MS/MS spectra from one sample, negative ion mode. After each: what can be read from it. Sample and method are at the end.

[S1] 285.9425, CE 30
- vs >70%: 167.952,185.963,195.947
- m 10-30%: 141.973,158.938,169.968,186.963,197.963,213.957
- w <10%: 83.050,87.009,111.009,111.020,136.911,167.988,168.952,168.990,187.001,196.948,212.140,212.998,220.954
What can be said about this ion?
Likely inorganic or metal-containing ion. (p = 0.80).

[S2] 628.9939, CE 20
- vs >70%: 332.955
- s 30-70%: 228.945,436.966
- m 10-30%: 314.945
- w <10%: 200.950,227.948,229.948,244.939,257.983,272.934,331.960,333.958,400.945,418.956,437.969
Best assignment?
Likely inorganic or metal-containing ion. (p = 0.80).

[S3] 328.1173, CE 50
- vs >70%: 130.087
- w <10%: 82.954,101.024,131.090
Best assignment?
Ion formula probably C12H23ClNO7-. (p = 0.52).
Fragment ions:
  130.087 C6H12NO2-

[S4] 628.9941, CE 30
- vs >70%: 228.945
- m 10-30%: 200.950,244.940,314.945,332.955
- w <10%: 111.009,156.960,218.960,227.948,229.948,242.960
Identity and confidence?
Likely inorganic or metal-containing ion. (p = 0.80).

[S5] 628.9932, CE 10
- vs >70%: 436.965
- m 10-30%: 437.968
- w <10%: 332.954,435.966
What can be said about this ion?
Likely inorganic or metal-containing ion. (p = 0.80).

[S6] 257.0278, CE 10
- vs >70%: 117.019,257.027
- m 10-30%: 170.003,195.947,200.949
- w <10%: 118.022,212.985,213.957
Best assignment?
Likely formula C7H10O6 ([M-H+HCOONa]-, ion C8H10NaO8-). Another ion of the same compound would help confirm this. (p = 0.77).
Fragment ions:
  117.019 C4H5O4-
  257.027 C8H10NaO8- (precursor)

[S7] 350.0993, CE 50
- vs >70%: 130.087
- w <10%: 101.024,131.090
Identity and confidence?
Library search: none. Ranked ion formulas (unconfirmed): C15H16N3O7- 0.87. The first would be C15H17N3O7 as [M-H]-. Small ions: 130.087 C6H12NO2-.

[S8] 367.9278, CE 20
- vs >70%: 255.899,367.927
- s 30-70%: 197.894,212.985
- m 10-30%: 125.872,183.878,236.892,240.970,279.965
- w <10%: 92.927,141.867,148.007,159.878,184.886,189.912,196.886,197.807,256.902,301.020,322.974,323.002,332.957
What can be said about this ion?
Likely inorganic or metal-containing ion. (p = 0.80).

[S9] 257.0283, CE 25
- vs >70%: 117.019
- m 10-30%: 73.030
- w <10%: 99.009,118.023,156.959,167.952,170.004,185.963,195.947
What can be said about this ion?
Likely formula C7H10O6 ([M-H+HCOONa]-, ion C8H10NaO8-). Another ion of the same compound would help confirm this. (p = 0.70).
Fragment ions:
  73.030 C3H5O2-
  117.019 C4H5O4-

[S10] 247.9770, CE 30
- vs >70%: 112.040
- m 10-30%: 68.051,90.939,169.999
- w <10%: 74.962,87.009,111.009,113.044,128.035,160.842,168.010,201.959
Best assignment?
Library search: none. No confident formula.

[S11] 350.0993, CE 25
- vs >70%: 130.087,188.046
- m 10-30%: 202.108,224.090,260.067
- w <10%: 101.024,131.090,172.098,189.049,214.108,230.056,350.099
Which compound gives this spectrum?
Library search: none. Ranked ion formulas (unconfirmed): C15H16N3O7- 0.89. The first would be C15H17N3O7 as [M-H]-. If C15H16N3O7-: peaks explained: 260.067 C12H10N3O4-, 230.056 C11H8N3O3-, 188.046 C9H6N3O2-, 101.024 C4H5O3-. Neutral losses: C6H10O5 to 188.046.

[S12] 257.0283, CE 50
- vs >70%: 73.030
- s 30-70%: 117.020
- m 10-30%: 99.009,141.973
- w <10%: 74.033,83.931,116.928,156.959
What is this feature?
Likely formula C7H10O6 ([M-H+HCOONa]-, ion C8H10NaO8-). Another ion of the same compound would help confirm this. (p = 0.74).
Fragment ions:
  73.030 C3H5O2-
  99.009 C4H3O3-
  117.020 C4H5O4-

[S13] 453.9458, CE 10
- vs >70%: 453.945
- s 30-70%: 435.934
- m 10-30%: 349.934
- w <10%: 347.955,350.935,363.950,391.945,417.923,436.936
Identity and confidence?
Likely inorganic or metal-containing ion. (p = 0.80).

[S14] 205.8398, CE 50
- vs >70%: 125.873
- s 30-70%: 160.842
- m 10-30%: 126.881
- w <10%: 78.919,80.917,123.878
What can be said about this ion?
Likely inorganic or metal-containing ion. (p = 0.80).

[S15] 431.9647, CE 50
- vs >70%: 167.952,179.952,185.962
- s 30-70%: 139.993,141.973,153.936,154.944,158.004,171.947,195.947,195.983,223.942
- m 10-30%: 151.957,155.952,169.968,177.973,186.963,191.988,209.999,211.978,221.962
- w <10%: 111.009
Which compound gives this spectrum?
Likely inorganic or metal-containing ion. (p = 0.80).

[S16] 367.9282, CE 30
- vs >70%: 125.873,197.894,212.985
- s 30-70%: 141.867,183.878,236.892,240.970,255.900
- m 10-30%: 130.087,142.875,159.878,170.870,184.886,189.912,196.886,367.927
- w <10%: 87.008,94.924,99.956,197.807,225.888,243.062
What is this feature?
Likely inorganic or metal-containing ion. (p = 0.80).

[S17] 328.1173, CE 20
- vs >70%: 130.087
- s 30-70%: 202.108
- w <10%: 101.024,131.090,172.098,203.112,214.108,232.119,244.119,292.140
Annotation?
Ion formula probably C12H23ClNO7-. (p = 0.52).
Fragment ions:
  101.024 C4H5O3-
  130.087 C6H12NO2-
  202.108 C9H16NO4-
  292.140 C12H22NO7- (HCl lost)

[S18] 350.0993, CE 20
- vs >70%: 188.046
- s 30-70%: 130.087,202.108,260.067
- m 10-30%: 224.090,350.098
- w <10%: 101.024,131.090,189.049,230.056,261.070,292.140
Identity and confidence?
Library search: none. No confident formula. Neutral losses: C6H10O5 to 188.046. Small ions: 130.087 C6H12NO2-, 101.024 C4H5O3-.

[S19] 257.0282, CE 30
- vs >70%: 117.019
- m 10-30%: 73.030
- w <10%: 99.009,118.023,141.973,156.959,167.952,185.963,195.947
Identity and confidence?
Likely formula C7H10O6 ([M-H+HCOONa]-, ion C8H10NaO8-). Another ion of the same compound would help confirm this. (p = 0.78).
Fragment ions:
  73.030 C3H5O2-
  99.009 C4H3O3-
  117.019 C4H5O4-

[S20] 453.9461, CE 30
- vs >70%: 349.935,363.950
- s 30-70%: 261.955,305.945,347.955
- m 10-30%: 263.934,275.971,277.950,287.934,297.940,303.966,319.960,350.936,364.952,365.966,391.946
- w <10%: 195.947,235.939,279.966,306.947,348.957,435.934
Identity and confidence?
Likely inorganic or metal-containing ion. (p = 0.65).

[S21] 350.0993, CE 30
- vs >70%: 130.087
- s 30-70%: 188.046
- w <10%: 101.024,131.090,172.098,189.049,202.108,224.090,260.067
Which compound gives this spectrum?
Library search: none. Ranked ion formulas (unconfirmed): C15H16N3O7- 0.89. The first would be C15H17N3O7 as [M-H]-. If C15H16N3O7-: main product ions: 260.067 C12H10N3O4-, 188.046 C9H6N3O2-, 101.024 C4H5O3-. Neutral losses: C6H10O5 to 188.046.

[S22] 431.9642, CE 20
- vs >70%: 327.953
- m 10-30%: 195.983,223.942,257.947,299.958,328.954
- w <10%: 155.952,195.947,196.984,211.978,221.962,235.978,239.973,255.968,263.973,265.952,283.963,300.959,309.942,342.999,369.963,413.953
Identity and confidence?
Likely inorganic or metal-containing ion. (p = 0.80).

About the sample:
Species named by the depositors: Homo sapiens
Title: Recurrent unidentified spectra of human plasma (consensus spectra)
